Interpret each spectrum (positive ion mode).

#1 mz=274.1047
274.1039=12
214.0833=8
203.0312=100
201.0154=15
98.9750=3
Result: No confident formula. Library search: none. Eluted at 150 s.

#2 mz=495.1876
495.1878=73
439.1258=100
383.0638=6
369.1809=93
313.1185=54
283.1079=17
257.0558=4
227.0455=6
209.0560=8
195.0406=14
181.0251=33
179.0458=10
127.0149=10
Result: Mass differences fit C4H8 to 439.1258. Tentative formulas, best first: C21H37O9P2+ 0.63. Top candidate: [M+H]+ of C21H36O9P2. If C21H37O9P2+: fragment formulas: 439.1258 C17H29O9P2+, 383.0638 C13H21O9P2+, 369.1809 C19H30O5P+, 313.1185 C15H22O5P+, 283.1079 C14H20O4P+, 227.0455 C10H12O4P+, 209.0560 C7H14O5P+, 195.0406 C6H12O5P+, 181.0251 C5H10O5P+, 179.0458 C6H12O4P+, 127.0149 C2H8O4P+. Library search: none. Eluted at 449 s.

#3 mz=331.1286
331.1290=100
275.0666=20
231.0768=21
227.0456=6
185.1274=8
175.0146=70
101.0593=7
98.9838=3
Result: Mass differences fit C4H8 to 275.0666. Low-mass fragments fit 101.0593 C5H9O2+. No confident formula. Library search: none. Eluted at 484 s.

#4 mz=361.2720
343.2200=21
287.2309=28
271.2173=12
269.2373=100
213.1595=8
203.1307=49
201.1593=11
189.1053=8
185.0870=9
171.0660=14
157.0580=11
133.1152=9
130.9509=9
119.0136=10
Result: The ion is C23H37O3+. A better scan would help confirm this. Much of the strong signal is not assigned to this ion. Eluted at 184 s.

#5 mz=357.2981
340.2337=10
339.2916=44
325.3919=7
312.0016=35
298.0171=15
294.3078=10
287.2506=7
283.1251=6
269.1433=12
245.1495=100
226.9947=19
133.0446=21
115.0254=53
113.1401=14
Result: Ion formula probably C21H41O4+. Much of the strong signal is not assigned to this ion. Eluted at 369 s.

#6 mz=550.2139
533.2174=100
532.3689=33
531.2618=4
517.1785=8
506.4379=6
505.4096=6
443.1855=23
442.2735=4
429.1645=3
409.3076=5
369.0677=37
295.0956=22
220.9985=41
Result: Reads as siloxane background ion. A better scan would help confirm this. Eluted at 255 s.

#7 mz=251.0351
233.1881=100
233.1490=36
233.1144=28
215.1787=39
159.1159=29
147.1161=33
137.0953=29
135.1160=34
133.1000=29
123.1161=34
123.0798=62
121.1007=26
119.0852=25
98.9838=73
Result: No confident formula. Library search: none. Eluted at 200 s.

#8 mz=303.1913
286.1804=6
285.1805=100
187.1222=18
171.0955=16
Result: Mass differences fit H2O to 285.1805. No confident formula. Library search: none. Eluted at 317 s.

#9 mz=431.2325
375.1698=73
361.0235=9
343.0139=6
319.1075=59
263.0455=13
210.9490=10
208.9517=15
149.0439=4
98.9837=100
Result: Mass differences fit C4H8 to 375.1698. Tentative formulas, best first: C25H36O4P+ 0.10. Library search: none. Eluted at 513 s.

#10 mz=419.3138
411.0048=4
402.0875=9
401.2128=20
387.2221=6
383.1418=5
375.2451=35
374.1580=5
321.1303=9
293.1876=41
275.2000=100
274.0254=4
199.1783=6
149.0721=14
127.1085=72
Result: Ion formula probably C26H43O4+. Much of the strong signal is not assigned to this ion. Eluted at 229 s.

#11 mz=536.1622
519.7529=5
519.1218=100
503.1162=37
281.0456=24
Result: Reads as siloxane background ion. A better scan would help confirm this. Eluted at 409 s.

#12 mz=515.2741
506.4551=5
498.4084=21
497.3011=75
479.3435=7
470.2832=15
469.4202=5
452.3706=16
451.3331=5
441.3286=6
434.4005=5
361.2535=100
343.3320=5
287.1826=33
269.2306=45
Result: Ion formula probably C26H44O8P+. A better scan would help confirm this. Much of the strong signal is not assigned to this ion. Eluted at 193 s.

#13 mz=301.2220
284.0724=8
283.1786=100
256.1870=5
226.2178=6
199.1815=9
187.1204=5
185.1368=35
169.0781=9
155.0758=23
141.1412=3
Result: Ion formula probably C14H29N4O3+. Another ion of the same compound would help confirm this. Much of the strong signal is not assigned to this ion. Eluted at 237 s.

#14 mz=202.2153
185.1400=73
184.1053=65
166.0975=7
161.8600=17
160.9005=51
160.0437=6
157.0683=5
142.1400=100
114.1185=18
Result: Ion formula probably C12H28NO+. Much of the strong signal is not assigned to this ion. Eluted at 159 s.

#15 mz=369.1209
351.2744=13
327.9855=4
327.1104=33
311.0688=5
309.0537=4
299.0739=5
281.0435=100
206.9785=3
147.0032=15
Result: Reads as siloxane background ion. A better scan would help confirm this. Eluted at 118 s.

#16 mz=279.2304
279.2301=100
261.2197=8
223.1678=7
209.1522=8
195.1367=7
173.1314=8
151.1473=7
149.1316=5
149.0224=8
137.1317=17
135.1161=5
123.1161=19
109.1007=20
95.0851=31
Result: Likely the lipid FA 18:3 (C18H30O2, [M+H]+). Eluted at 445 s.
Peak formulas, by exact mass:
- 95.0851 = C7H11+
- 109.1007 = C8H13+
- 123.1161 = C9H15+
- 135.1161 = C10H15+
- 137.1317 = C10H17+
- 149.1316 = C11H17+
- 151.1473 = C11H19+
- 195.1367 = C12H19O2+ (loss of C6H12)
- 209.1522 = C13H21O2+ (loss of C5H10)
- 223.1678 = C14H23O2+ (loss of C4H8)
- 261.2197 = C18H29O+ (loss of H2O)
- 279.2301 = C18H31O2+ (precursor)

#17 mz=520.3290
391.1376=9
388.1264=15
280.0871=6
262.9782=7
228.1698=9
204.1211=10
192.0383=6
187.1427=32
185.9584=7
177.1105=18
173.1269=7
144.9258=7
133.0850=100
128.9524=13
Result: Likely undecaethylene glycol, OCCOCCOCCOCCOCCOCCOCCOCCOCCOCCOCCO (C22H46O12, [M+NH4]+). Likely class: Organooxygen compounds. Eluted at 206 s.
Possible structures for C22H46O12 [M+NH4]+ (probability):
- undecaethylene glycol, OCCOCCOCCOCCOCCOCCOCCOCCOCCOCCOCCO, p=0.81
- not listed, p=0.19
Peak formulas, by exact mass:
- 133.0850 = C6H13O3+
- 177.1105 = C8H17O4+
- 204.1211 = C9H18NO4+

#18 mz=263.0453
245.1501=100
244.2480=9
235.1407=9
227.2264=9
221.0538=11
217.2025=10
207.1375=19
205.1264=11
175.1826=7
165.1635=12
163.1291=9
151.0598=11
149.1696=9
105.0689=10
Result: Low-mass fragments fit 105.0689 C8H9+. No confident formula. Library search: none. Eluted at 522 s.

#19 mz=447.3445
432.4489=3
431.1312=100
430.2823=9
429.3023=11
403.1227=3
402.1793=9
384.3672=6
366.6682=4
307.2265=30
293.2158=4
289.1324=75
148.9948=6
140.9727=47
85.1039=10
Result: Ion formula probably C28H47O4+. Much of the strong signal is not assigned to this ion. Eluted at 158 s.

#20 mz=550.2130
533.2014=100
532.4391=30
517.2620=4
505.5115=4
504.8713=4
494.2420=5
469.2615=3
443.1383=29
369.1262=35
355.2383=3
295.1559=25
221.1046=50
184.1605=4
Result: Reads as siloxane background ion. A better scan would help confirm this. Eluted at 359 s.

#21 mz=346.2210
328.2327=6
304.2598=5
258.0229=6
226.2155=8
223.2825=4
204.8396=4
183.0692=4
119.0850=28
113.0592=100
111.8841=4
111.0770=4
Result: Low-mass fragments fit 119.0850 C9H11+, 113.0592 C6H9O2+. Tentative formulas, best first: C17H32NO6+ 0.31. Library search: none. Eluted at 401 s.

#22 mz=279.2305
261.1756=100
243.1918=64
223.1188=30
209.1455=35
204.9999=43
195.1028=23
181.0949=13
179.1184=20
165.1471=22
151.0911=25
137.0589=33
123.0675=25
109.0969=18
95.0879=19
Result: The ion is C18H31O2+. A better scan would help confirm this. Much of the strong signal is not assigned to this ion. Eluted at 546 s.

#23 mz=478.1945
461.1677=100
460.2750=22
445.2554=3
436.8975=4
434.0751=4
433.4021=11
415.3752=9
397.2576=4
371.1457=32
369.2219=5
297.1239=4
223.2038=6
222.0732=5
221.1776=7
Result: Ion formula probably C26H28N3O6+. Eluted at 63 s.
Peak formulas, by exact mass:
- 461.1677 = C26H25N2O6+ (loss of NH3)

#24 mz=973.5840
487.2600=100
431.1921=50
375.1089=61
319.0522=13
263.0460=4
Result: Ion formula probably C58H87O8P2+. Another ion of the same compound would help confirm this. Eluted at 530 s.
Peak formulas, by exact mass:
- 375.1089 = C16H25O6P2+

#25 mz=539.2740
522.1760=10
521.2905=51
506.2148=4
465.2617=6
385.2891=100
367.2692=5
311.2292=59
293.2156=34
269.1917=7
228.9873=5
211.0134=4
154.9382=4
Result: Ion formula probably C28H44O8P+. Another ion of the same compound would help confirm this. Much of the strong signal is not assigned to this ion. Eluted at 177 s.

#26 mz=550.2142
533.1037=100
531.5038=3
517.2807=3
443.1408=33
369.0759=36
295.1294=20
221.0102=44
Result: Reads as siloxane background ion. A better scan would help confirm this. Eluted at 107 s.

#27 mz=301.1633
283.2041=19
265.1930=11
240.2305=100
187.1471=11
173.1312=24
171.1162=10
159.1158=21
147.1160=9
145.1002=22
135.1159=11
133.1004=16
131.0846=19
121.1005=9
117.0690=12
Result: Low-mass fragments fit 171.1162 C13H15+, 147.1160 C11H15+, 135.1159 C10H15+, 133.1004 C10H13+, 121.1005 C9H13+. No confident formula. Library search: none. Eluted at 403 s.

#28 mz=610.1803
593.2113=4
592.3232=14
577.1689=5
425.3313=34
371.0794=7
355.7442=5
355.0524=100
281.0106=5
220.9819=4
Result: Reads as siloxane background ion. A better scan would help confirm this. Eluted at 417 s.

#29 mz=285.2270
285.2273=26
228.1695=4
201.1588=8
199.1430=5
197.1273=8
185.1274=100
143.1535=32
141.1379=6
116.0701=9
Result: Tentative formulas, best first: C14H29N4O2+ 0.70. Top candidate: [M+H]+ of C14H28N4O2. If C14H29N4O2+: main product ions: 228.1695 C11H22N3O2+, 201.1588 C10H21N2O2+, 199.1430 C10H19N2O2+, 197.1273 C10H17N2O2+, 185.1274 C9H17N2O2+, 143.1535 C8H19N2+, 141.1379 C8H17N2+, 116.0701 C5H10NO2+. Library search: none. Eluted at 274 s.

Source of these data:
Sample origin: Mus musculus
Instrument: LTQ Orbitrap Velos Pro
Study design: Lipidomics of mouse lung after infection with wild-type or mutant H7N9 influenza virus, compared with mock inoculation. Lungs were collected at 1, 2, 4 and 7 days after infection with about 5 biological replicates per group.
Run details: method: lipidomics LC-MS/MS positive mode, LTQ Orbitrap Velos Pro; material: lung; time: 7 days
Project: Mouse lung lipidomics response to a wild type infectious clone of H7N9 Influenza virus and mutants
Keywords: omics, lipidomics, H7N9
